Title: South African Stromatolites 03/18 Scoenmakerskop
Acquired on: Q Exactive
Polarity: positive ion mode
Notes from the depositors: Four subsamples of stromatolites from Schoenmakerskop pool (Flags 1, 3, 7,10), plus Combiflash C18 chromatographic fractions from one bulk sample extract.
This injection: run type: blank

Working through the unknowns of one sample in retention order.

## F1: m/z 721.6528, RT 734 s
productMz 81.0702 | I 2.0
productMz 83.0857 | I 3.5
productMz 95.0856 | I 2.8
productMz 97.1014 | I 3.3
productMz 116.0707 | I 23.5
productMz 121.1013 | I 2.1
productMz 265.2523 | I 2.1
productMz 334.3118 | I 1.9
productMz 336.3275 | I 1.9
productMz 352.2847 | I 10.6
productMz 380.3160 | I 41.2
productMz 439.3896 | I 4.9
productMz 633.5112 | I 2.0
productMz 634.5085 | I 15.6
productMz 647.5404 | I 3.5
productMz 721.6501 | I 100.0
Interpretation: By mass alone: 116.0707 C5H10NO2+, 97.1014 C7H13+, 83.0857 C6H11+.

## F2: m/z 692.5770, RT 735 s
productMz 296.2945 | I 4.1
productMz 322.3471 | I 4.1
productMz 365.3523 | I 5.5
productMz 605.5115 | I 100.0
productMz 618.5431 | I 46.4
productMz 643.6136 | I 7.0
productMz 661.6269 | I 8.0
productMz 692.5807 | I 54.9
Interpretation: Likely inorganic or metal-containing ion. Estimated probability 0.80.

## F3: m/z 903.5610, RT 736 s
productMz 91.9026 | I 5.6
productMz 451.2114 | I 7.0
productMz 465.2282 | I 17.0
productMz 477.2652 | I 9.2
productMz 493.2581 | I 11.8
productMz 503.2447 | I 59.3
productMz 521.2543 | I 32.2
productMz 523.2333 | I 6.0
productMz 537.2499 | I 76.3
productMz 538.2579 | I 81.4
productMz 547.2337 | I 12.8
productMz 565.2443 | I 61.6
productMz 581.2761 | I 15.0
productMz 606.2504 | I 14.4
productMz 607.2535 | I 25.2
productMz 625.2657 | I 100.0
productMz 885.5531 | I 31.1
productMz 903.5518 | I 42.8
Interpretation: Neutral losses: H2O to 885.5531. Peaks explained: 885.5531 C55H73N4O6+, 625.2657 C35H37N4O7+, 607.2535 C35H35N4O6+, 581.2761 C34H37N4O5+, 565.2443 C33H33N4O5+, 537.2499 C32H33N4O4+. C55H75N4O7+; most likely C55H74N4O7 as [M+H]+. No structure assigned. Estimated probability 0.74.
Structure candidates for C55H74N4O7 [M+H]+, most likely first: 42% C=Cc1c(C)c2cc3nc(c4c5nc(cc6[nH]c(cc1[nH]2)c(C)c6CC)C(C)=C5C(=O)OC4(O)C(=O)OC)C(CCC(=O)OCC=C(C)CCCC(C)CCCC(C)CCCC(C)C)C3C; 58% something else

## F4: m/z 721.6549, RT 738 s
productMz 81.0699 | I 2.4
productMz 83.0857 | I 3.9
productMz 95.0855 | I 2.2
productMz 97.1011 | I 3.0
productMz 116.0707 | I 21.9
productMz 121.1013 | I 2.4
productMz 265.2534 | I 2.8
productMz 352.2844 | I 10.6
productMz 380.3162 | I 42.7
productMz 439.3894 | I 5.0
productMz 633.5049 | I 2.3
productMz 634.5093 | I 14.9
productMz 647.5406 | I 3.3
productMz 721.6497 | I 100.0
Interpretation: By mass alone: 116.0707 C5H10NO2+, 97.1011 C7H13+, 83.0857 C6H11+.

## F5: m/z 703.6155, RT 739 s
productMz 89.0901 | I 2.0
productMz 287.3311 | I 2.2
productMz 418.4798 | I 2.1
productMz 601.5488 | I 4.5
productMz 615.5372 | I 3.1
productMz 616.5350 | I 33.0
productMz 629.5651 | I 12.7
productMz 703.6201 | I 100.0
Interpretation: Candidate ion formulas, none certain: C47H79N2O2+ (75% of fragment height).

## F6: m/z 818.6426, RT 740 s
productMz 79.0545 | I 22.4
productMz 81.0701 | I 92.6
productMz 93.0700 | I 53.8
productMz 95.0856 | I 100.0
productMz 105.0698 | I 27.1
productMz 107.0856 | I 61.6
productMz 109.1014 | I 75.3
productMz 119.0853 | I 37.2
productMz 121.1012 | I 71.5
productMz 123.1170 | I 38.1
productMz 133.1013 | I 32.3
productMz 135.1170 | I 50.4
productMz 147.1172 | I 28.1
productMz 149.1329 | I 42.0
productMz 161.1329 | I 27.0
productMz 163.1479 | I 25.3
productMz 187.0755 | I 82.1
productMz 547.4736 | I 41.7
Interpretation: By mass alone: 109.1014 C8H13+, 95.0856 C7H11+, 81.0701 C6H9+.

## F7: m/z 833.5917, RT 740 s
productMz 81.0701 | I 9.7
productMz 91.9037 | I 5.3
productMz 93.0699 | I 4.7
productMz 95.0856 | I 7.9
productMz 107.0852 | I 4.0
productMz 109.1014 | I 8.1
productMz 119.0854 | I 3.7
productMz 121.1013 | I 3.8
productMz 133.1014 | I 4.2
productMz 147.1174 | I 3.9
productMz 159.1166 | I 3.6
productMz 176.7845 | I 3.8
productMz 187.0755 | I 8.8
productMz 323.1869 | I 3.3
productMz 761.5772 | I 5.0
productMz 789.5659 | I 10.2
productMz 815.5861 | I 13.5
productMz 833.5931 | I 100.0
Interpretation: By mass alone: 109.1014 C8H13+, 95.0856 C7H11+, 81.0701 C6H9+.

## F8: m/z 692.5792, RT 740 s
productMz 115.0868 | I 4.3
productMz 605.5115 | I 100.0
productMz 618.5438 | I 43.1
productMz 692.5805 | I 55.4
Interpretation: Likely inorganic or metal-containing ion. Estimated probability 0.80.
